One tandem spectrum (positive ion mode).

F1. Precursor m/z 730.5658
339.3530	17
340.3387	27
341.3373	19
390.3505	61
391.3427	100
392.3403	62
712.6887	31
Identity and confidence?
Best ion formula, uncertain: C41H79NO7P+. The selected precursor is its M+2 isotope peak. Observed at 1319 s.

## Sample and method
Species: Homo sapiens
Acquired on: LTQ Orbitrap Velos
Preparation in this study: Bligh-Dyer chloroform/methanol/water extraction with internal standards; reverse-phase CSH C18 LC-MS/MS on Velos Orbitrap, positive mode, 34 min gradient.
Time: 48 h
Material: cells
Strain: HEK293T
Data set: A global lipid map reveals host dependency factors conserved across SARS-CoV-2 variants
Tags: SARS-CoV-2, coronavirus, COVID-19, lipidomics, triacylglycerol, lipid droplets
